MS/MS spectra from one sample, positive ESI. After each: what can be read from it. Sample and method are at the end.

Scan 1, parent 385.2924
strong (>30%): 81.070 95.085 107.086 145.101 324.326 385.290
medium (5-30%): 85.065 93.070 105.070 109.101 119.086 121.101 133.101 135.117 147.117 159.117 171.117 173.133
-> The ion is C20H42NaO5+. Class: Organooxygen compounds. Another ion of the same compound would help confirm this. Estimated probability 0.97. Elutes at 11.0 min.
Annotated peaks: 81.070: C6H9+; 85.065: C5H9O+; 93.070: C7H9+; 95.085: C7H11+; 105.070: C8H9+; 107.086: C8H11+; 109.101: C8H13+; 119.086: C9H11+; 133.101: C10H13+; 135.117: C10H15+; 145.101: C11H13+; 147.117: C11H15+; 159.117: C12H15+; 173.133: C13H17+; 385.290: C20H42NaO5+ (precursor)

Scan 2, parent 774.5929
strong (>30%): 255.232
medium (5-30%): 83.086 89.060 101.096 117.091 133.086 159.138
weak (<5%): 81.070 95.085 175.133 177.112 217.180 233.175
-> Low-mass fragments fit 159.138 C9H19O2+, 133.086 C6H13O3+, 117.091 C6H13O2+, 101.096 C6H13O+, 89.060 C4H9O2+, 83.086 C6H11+. Possible markers: 89.060 (polyethylene glycol unit). Elutes at 11.0 min.

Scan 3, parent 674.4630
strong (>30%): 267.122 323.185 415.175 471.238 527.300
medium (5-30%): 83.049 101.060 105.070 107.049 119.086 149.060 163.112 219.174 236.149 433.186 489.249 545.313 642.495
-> [M+NH4]+ of C39H60O8, probably CC(C)(C)c1cc(CCC(=O)OCC(CO)(CO)COC(=O)CCc2cc(C(C)(C)C)c(O)c(C(C)(C)C)c2)cc(C(C)(C)C)c1O. Class: Benzene and substituted derivatives. Estimated probability 0.75. Elutes at 11.0 min.
Annotated peaks: 83.049: C5H7O+; 101.060: C5H9O2+; 105.070: C8H9+; 107.049: C7H7O+ hydroxybenzyl; 119.086: C9H11+; 149.060: C9H9O2+; 163.112: C11H15O+; 219.174: C15H23O+ from *Cc1cc(C(C)(C)C)c(O)c(C(C)(C)C)c1; 236.149: C10H22NO5+; 267.122: C14H19O5+; 323.185: C18H27O5+; 433.186: C23H29O8+; 489.249: C27H37O8+
Chance of each structure for C39H60O8 [M+NH4]+: CC(C)(C)c1cc(CCC(=O)OCC(CO)(CO)COC(=O)CCc2cc(C(C)(C)C)c(O)c(C(C)(C)C)c2)cc(C(C)(C)C)c1O (75%); other (25%)

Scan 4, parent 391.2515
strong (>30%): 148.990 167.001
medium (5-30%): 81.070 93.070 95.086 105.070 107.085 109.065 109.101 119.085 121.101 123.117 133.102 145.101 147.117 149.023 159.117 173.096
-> C20H39O5S+; most likely C20H38O5S as [M+H]+. No structure assigned. This scan alone may not settle the call. Estimated probability 0.82. Elutes at 11.0 min.
Annotated peaks: 81.070: C6H9+; 93.070: C7H9+; 95.086: C7H11+; 105.070: C8H9+; 107.085: C8H11+; 109.065: C7H9O+; 109.101: C8H13+; 119.085: C9H11+; 123.117: C9H15+; 133.102: C10H13+; 145.101: C11H13+; 147.117: C11H15+; 148.990: C4H5O4S+; 159.117: C12H15+; 167.001: C4H7O5S+; 173.096: C12H13O+
Chance of each structure for C20H38O5S [M+H]+: CCCCC(CC)COC(=O)CS(=O)CC(=O)OCC(CC)CCCC (in silico) (10%); bis(2-ethylhexyl) 2-hydroxysulfanylbutanedioate, CCCCC(CC)COC(=O)CC(SO)C(=O)OCC(CC)CCCC (3%); other (87%)

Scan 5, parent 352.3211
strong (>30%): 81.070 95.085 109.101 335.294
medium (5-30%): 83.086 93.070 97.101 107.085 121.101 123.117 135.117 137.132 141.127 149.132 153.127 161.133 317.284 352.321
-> Tentatively the lipid FA 22:3 (C22H38O2, [M+NH4]+). Estimated probability 0.55. Elutes at 11.0 min.
Annotated peaks: 81.070: C6H9+; 83.086: C6H11+; 93.070: C7H9+; 95.085: C7H11+; 97.101: C7H13+; 107.085: C8H11+; 109.101: C8H13+; 123.117: C9H15+; 135.117: C10H15+; 137.132: C10H17+; 141.127: C9H17O+; 149.132: C11H17+; 153.127: C10H17O+; 161.133: C12H17+; 317.284: C22H37O+ (H2O + NH3 lost); 335.294: C22H39O2+ (NH3 lost); 352.321: C22H42NO2+ (precursor)

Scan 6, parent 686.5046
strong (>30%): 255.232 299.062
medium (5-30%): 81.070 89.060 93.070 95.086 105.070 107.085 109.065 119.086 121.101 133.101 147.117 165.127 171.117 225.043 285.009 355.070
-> C34H72NO12+; most likely C34H68O12 as [M+NH4]+. No structure assigned. This scan alone may not settle the call. Estimated probability 0.82. Elutes at 11.0 min.
Annotated peaks: 81.070: C6H9+; 89.060: C4H9O2+; 93.070: C7H9+; 95.086: C7H11+; 105.070: C8H9+; 107.085: C8H11+; 109.065: C7H9O+; 119.086: C9H11+; 133.101: C10H13+; 147.117: C11H15+; 165.127: C11H17O+; 171.117: C13H15+; 255.232: C16H31O2+
Chance of each structure for C34H68O12 [M+NH4]+: CCCCCCCCCCCCCC(=O)OCCOCCOCCOCCOCCOCCOCCOCCOCCOCCO (38%); other (62%)

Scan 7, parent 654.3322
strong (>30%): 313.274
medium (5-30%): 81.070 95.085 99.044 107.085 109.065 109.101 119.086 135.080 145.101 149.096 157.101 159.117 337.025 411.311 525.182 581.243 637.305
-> [M+NH4]+ of C33H50O8P2; best candidate, uncertain: CC(C)(C)c1ccc(OP2(=O)OCC3(CO2)COP(=O)(Oc2ccc(C(C)(C)C)cc2C(C)(C)C)OC3)c(C(C)(C)C)c1. This scan alone may not settle the call. Estimated probability 0.60. Elutes at 11.1 min.
Annotated peaks: 81.070: C6H9+; 95.085: C7H11+; 99.044: C5H7O2+; 107.085: C8H11+; 109.065: C7H9O+; 109.101: C8H13+; 119.086: C9H11+; 135.080: C9H11O+; 145.101: C11H13+; 149.096: C10H13O+; 157.101: C12H13+; 159.117: C12H15+; 313.274: C19H37O3+; 337.025: C18H10O5P+; 411.311: C24H43O5+; 581.243: C29H43O8P2+ (C4H11N lost); 637.305: C33H51O8P2+ (NH3 lost)
Chance of each structure for C33H50O8P2 [M+NH4]+: CC(C)(C)c1ccc(OP2(=O)OCC3(CO2)COP(=O)(Oc2ccc(C(C)(C)C)cc2C(C)(C)C)OC3)c(C(C)(C)C)c1 (60%); other (40%)

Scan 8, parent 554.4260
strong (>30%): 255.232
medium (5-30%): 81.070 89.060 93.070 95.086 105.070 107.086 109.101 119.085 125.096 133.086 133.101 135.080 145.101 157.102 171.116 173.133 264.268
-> Best ion formula, uncertain: C28H60NO9+. Estimated probability 0.55. Elutes at 11.1 min.
Annotated peaks: 81.070: C6H9+; 89.060: C4H9O2+; 93.070: C7H9+; 95.086: C7H11+; 105.070: C8H9+; 107.086: C8H11+; 109.101: C8H13+; 119.085: C9H11+; 125.096: C8H13O+; 133.086: C6H13O3+; 133.101: C10H13+; 135.080: C9H11O+; 145.101: C11H13+; 157.102: C12H13+; 171.116: C13H15+; 173.133: C13H17+; 255.232: C16H31O2+; 264.268: C18H34N+

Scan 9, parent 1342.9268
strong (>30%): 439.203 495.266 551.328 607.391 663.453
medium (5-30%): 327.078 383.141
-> Best ion formula, uncertain: C84H130NO8P2+. Another ion of the same compound would help confirm this. Some main peaks are unassigned, so the spectrum may be mixed. Elutes at 11.1 min.

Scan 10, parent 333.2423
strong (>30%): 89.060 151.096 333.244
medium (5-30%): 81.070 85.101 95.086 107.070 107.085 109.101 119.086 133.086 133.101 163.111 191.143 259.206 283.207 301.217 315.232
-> C21H33O3+; most likely C21H32O3 as [M+H]+. No structure assigned. Estimated probability 0.79. Elutes at 11.1 min.
Annotated peaks: 81.070: C6H9+; 85.101: C6H13+; 95.086: C7H11+; 107.070: C4H11O3+; 107.085: C8H11+; 109.101: C8H13+; 119.086: C9H11+; 133.101: C10H13+; 163.111: C11H15O+; 191.143: C13H19O+; 259.206: C18H27O+ (C3H6O2 lost); 301.217: C20H29O2+ (CH4O lost); 315.232: C21H31O2+ (H2O lost); 333.244: C21H33O3+ (precursor)

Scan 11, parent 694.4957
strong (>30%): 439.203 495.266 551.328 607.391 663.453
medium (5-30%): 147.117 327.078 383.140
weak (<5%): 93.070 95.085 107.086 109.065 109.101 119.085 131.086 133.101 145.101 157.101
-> Losses from the precursor: CH5N to 663.453. Low-mass fragments fit 147.117 C11H15+. Ranked ion formulas (unconfirmed): C43H69NO4P+ (100% of fragment height). Elutes at 11.1 min.

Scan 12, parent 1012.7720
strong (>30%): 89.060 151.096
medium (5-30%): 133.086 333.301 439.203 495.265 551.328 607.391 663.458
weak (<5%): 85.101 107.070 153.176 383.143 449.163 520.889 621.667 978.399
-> Low-mass fragments fit 151.096 C6H15O4+, 133.086 C6H13O3+, 89.060 C4H9O2+. Possible markers: 89.060 (polyethylene glycol unit). Elutes at 11.1 min.

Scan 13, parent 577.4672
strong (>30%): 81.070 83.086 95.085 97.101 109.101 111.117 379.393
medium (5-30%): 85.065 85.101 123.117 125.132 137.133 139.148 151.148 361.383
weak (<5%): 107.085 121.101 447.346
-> Likely CC(O)CCCCCCCCCCCCCCCCCCCCCC(O)CCOC1OC(CO)C(O)C(O)C1O or a close isomer (C32H64O8, [M+H]+). Class: Fatty Acyls. Estimated probability 0.77. Elutes at 11.1 min.
Annotated peaks: 81.070: C6H9+; 83.086: C6H11+; 85.065: C5H9O+; 85.101: C6H13+; 95.085: C7H11+; 97.101: C7H13+; 107.085: C8H11+; 109.101: C8H13+; 111.117: C8H15+; 123.117: C9H15+; 125.132: C9H17+; 137.133: C10H17+; 139.148: C10H19+; 151.148: C11H19+; 379.393: C26H51O+
Chance of each structure for C32H64O8 [M+H]+: CC(O)CCCCCCCCCCCCCCCCCCCCCC(O)CCOC1OC(CO)C(O)C(O)C1O (77%); other (23%)

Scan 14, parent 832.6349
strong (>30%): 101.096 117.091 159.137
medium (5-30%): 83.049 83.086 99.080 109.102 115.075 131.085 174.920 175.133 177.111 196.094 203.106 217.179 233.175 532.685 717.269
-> C42H90NO14+; most likely C42H86O14 as [M+NH4]+. No structure assigned. Class: Organooxygen compounds. Estimated probability 0.85. Elutes at 11.2 min.
Annotated peaks: 83.049: C5H7O+; 83.086: C6H11+; 99.080: C6H11O+; 101.096: C6H13O+; 109.102: C8H13+; 115.075: C6H11O2+; 117.091: C6H13O2+; 131.085: C10H11+; 159.137: C9H19O2+; 175.133: C9H19O3+; 203.106: C13H15O2+; 217.179: C12H25O3+; 233.175: C12H25O4+
Chance of each structure for C42H86O14 [M+NH4]+: CC(O)COC(C)COC(C)COC(C)COC(C)COC(C)COC(C)COC(C)COC(C)COC(C)COC(C)COC(C)COC(C)COC(C)C (in silico) (13%); CCCOOCC(C)OCC(C)OCC(C)OCC(C)OCC(C)OCC(C)OCC(C)OCC(C)OCC(C)OCC(C)OCC(C)OCC(C)OCCC (7%); other (80%)

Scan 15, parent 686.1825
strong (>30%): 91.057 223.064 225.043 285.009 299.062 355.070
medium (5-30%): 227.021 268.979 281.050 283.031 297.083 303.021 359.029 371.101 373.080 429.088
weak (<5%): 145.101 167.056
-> Reads as siloxane background ion. Estimated probability 0.95. Elutes at 11.2 min.

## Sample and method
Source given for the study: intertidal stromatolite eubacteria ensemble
Mass spectrometer: Q Exactive
Preparation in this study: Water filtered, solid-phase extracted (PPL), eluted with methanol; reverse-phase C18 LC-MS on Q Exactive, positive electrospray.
Run details: method: C18 reverse phase, positive ESI, Q Exactive; material: pool water (dissolved organic matter); setting: stromatolite barrage pool; site: S10
Dataset: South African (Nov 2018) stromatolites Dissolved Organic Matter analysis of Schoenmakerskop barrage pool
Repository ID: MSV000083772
